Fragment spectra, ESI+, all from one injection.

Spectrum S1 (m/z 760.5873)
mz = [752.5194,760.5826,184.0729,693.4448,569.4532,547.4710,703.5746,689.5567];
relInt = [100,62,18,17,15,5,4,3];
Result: Tentative composition C42H83NO8P+. Much of the strong signal is not assigned to this ion. RT = 341 s

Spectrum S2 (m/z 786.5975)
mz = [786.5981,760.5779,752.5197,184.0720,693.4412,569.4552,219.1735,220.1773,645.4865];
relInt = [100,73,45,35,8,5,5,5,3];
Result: Tentative composition C44H85NO8P+. This scan alone may not settle the call. RT = 341 s

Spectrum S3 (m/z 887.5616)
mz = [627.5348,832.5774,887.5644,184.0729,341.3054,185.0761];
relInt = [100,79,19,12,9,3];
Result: Likely formula C47H83O13P ([M+H]+, ion C47H84O13P+). (p = 0.72). RT = 355 s.
Fragment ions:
- 887.5644 = C47H84O13P+ precursor
- 627.5348 = C41H71O4+
- 341.3054 = C21H41O3+
- 184.0729 = C9H12O4+•

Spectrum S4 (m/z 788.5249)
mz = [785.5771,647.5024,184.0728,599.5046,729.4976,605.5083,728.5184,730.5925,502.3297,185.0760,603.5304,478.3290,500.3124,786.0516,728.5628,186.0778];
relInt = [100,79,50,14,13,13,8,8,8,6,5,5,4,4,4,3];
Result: The ion is C45H75NO8P+. Likely class: Glycerophospholipids. (p = 0.99). RT = 365 s.
Fragment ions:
- 647.5024 = C43H67O4+
- 599.5046 = C39H67O4+
- 502.3297 = C26H49NO6P+
- 500.3124 = C26H47NO6P+
- 184.0728 = C5H15NO4P+

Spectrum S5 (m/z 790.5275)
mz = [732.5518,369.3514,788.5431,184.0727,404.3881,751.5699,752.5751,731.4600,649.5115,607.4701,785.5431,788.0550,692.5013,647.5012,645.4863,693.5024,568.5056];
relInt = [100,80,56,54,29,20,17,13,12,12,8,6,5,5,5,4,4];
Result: Tentative composition C45H75NO8P+. What was isolated is the M+2 isotope of that ion. (p = 0.77). RT = 366 s

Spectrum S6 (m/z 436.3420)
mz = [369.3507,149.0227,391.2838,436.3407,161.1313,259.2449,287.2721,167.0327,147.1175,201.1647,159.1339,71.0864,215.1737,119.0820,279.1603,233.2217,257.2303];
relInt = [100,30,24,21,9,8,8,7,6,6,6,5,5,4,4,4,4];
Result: The ion is C26H46NO4+. This scan alone may not settle the call. Much of the strong signal is not assigned to this ion. RT = 366 s

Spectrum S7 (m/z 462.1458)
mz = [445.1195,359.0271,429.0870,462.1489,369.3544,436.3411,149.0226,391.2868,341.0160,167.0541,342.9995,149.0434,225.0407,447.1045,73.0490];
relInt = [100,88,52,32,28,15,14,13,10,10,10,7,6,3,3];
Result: Reads as siloxane background ion. (p = 0.95). RT = 366 s

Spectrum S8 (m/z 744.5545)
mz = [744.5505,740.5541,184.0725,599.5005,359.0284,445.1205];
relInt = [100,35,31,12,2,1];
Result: Tentative composition C41H79NO8P+. Likely class: Glycerophospholipids. (p = 0.80). RT = 367 s.
Fragment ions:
- 744.5505 = C41H79NO8P+ precursor
- 599.5005 = C39H67O4+
- 184.0725 = C5H15NO4P+

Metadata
Sample origin: Mus musculus
Preparation in this study: Plasma from 10-month-old offspring analysed by untargeted QTOF LC-MS; pooled plasma, experiment pool and lipid standard runs included.
Material: plasma
Treatment: maternal control diet, no BPA
Time: 10 months
Data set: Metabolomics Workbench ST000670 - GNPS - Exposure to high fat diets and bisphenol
